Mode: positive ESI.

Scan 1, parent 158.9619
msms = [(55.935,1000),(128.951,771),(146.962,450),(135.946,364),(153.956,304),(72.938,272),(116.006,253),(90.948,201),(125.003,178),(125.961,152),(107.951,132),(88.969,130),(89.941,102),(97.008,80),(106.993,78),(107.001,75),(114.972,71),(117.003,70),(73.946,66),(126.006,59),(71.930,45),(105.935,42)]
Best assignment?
Likely inorganic or metal-containing ion. Elutes at 4.0 min.

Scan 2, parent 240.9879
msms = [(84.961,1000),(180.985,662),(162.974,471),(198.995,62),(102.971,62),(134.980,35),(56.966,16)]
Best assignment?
Likely inorganic or metal-containing ion. Elutes at 4.0 min.

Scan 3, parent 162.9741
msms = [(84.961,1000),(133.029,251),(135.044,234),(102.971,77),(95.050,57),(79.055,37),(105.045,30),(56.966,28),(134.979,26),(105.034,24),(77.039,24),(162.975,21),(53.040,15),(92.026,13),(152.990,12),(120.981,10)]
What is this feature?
Probably not a sample metabolite as such: calcium adduct ion, CaC3H7O3S+. Elutes at 4.1 min.

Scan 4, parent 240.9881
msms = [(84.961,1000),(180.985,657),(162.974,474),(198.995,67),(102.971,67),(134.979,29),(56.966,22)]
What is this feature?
Likely inorganic or metal-containing ion. Elutes at 4.1 min.

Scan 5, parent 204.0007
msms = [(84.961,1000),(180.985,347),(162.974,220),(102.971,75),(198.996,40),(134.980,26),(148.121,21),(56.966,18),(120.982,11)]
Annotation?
Likely inorganic or metal-containing ion. Elutes at 4.1 min.

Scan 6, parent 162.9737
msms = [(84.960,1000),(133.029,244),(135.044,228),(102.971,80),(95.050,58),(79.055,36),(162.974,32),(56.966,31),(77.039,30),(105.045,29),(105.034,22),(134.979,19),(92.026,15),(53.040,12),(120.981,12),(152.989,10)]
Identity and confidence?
Probably not a sample metabolite as such: calcium adduct ion, CaC3H7O3S+. Elutes at 4.1 min.

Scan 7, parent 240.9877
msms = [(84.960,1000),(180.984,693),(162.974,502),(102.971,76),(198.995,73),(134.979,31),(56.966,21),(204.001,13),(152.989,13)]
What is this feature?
Likely inorganic or metal-containing ion. Elutes at 4.1 min.

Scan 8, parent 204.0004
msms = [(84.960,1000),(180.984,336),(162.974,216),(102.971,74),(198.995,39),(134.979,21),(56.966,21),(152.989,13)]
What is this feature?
Likely inorganic or metal-containing ion. Elutes at 4.1 min.

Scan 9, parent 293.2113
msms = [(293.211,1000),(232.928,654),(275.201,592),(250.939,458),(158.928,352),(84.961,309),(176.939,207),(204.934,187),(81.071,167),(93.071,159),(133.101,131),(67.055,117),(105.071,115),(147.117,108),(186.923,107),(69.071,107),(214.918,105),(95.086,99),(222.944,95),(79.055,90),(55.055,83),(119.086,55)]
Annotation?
The ion is C18H29O3+. Elutes at 4.1 min.

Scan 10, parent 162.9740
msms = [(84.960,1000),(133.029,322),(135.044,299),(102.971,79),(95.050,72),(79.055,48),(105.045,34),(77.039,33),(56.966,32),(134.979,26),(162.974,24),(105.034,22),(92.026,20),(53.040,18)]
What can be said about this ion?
Probably not a sample metabolite as such: calcium adduct ion, CaC3H7O3S+. Elutes at 4.1 min.

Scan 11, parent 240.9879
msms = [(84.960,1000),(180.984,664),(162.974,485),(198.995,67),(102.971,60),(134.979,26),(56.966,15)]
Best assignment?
Likely inorganic or metal-containing ion. Elutes at 4.1 min.

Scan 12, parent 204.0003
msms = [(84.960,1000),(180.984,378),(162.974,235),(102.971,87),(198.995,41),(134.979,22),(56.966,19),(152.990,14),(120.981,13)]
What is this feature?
Likely inorganic or metal-containing ion. Elutes at 4.2 min.

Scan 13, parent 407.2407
msms = [(321.168,1000,"C16H26NaO5+ loss of C5H10O"),(407.241,809,"precursor"),(361.199,408,"C19H30NaO5+ loss of C2H6O"),(281.136,216,"C13H22NaO5+ loss of C8H14O"),(389.230,82,"C21H34NaO5+ loss of H2O"),(171.117,78,"C13H15+"),(159.117,64,"C12H15+"),(169.048,62,"C6H10NaO4+"),(280.167,59),(329.141,54),(157.102,52,"C12H13+"),(81.071,50,"C6H9+"),(145.102,50,"C11H13+"),(79.022,49),(265.123,41),(95.086,40),(97.026,39),(380.387,36),(94.061,33)]
What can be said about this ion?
Ion formula probably C21H36NaO6+. Elutes at 4.2 min.

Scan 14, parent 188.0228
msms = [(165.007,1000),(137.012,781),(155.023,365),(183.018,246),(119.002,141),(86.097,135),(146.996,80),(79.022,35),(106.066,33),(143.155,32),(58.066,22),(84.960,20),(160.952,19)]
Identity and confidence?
Probably not a sample metabolite as such: calcium adduct ion, CaC5H10NO4+. Elutes at 4.2 min.

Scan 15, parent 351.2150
msms = [(351.215,1000,"precursor"),(251.126,167,"C12H20NaO4+ loss of C6H12O"),(221.115,119,"C11H18NaO3+ loss of C7H14O2"),(95.086,74,"C7H11+"),(90.977,62),(147.117,54,"C11H15+"),(107.011,54,"C4H4NaO2+"),(191.105,52,"C10H16NaO2+ loss of C8H16O3"),(133.102,47,"C10H13+"),(105.070,44,"C8H9+"),(83.086,41,"C6H11+"),(333.204,40,"C18H30NaO4+ loss of H2O"),(289.967,35),(201.097,34),(140.032,33),(245.040,33),(55.055,32,"C4H7+"),(157.102,32,"C12H13+ loss of C6H19NaO5"),(55.027,29)]
What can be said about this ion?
Ion formula probably C18H32NaO5+. A better scan would help confirm this. Elutes at 4.2 min.

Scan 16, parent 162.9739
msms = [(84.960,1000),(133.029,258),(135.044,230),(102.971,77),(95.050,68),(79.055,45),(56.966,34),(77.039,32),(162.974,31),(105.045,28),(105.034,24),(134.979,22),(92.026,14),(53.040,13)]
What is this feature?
Probably not a sample metabolite as such: calcium adduct ion, CaC3H7O3S+. Elutes at 4.2 min.

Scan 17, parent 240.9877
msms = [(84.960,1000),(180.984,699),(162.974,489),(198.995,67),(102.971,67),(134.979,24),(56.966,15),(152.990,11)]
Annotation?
Likely inorganic or metal-containing ion. Elutes at 4.2 min.

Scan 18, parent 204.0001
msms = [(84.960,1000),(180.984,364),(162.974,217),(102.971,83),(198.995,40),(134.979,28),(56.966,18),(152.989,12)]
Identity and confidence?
Likely inorganic or metal-containing ion. Elutes at 4.2 min.

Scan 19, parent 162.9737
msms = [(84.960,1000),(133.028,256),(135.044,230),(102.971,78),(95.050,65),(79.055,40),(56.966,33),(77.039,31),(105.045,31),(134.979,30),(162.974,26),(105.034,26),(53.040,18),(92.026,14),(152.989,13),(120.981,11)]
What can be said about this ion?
Probably not a sample metabolite as such: calcium adduct ion, CaC3H7O3S+. Elutes at 4.2 min.

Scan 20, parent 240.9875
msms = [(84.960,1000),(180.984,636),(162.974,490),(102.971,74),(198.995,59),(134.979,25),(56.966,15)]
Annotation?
Likely inorganic or metal-containing ion. Elutes at 4.2 min.

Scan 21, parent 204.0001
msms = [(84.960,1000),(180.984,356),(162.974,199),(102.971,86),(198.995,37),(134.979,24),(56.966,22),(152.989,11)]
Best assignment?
Likely inorganic or metal-containing ion. Elutes at 4.2 min.

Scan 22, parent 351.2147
msms = [(351.215,1000,"precursor"),(195.099,761,"C9H16NaO3+ loss of C9H16O2"),(90.977,159),(251.126,85,"C12H20NaO4+ loss of C6H12O"),(221.116,77,"C11H18NaO3+ loss of C7H14O2"),(179.104,77,"C9H16NaO2+ loss of C9H16O3"),(82.003,67),(213.096,66),(166.096,63),(107.011,62,"C4H4NaO2+"),(109.101,52,"C8H13+"),(137.094,45,"C7H14NaO+"),(79.022,44),(250.877,40),(66.949,39),(95.086,38,"C7H11+"),(70.001,35),(72.040,34)]
Which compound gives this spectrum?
Ion C18H32NaO5+, likely [M+Na]+ of C18H32O5; structure open. A better scan would help confirm this. Elutes at 4.2 min.

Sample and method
Organism or sample type: Tabernaemontana coffeoides
Acquired on: Q Exactive
Material: leaves
Method: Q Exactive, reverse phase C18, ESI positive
Extract: ethyl acetate (100%)
Study: sdiv ecometabolomics toydataset
MassIVE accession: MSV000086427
